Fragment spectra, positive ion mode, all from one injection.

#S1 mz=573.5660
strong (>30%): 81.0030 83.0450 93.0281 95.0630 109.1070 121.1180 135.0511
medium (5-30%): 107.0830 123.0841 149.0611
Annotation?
No confident match or formula. It comes off at 9.5 min.

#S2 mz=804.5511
strong (>30%): 146.8850 621.5490 745.5930
medium (5-30%): 599.6110 [C42H79O+] 622.4660 717.5010
weak (<5%): 746.4850
Annotation?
Ion formula probably C44H80NNaO8P+. It comes off at 9.5 min.

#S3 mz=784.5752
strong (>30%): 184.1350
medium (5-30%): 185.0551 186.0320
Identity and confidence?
Ion formula probably C44H81NO8P+. What was isolated is the M+2 isotope of that ion. It comes off at 9.6 min.

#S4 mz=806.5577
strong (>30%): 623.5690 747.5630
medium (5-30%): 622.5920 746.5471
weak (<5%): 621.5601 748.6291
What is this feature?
Ion formula probably C44H80NNaO8P+. What was isolated is the M+2 isotope of that ion. It comes off at 9.6 min.

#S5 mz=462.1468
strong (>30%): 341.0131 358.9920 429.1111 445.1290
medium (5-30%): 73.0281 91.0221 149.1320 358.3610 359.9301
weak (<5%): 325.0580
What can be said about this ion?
Small ions: 149.1320 C11H17+, 73.0281 C3H5O2+. It comes off at 9.7 min.

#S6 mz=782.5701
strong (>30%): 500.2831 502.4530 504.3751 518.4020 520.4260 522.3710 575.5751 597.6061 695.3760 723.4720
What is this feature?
Ion formula probably C44H81NO8P+. A better scan would help confirm this. It comes off at 9.8 min.

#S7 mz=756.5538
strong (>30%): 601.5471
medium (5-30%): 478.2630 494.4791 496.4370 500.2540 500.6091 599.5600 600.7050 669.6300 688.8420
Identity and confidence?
Ion formula probably C42H79NO8P+. It comes off at 9.8 min.

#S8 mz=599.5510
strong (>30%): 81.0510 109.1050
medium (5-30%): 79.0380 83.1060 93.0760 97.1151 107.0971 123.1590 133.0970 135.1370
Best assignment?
Small ions: 133.0970 C5H13N2O2+. It comes off at 9.8 min.

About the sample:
Source: Komagataella phaffii
Instrument: Orbitrap ID-X
Preparation in this study: Reverse phase Acquity HSS T3 column (2.1x150 mm, 1.8 um), ACN/water and IPA/ACN with ammonium formate and formic acid, 23 min gradient; Orbitrap ID-X, positive mode, MSn with ion trap MS3.
Run details: method: reverse phase, positive mode, MSn (MS3) on Orbitrap ID-X; material: yeast cells
Dataset: Komagataella phaffii lipids RP IDX
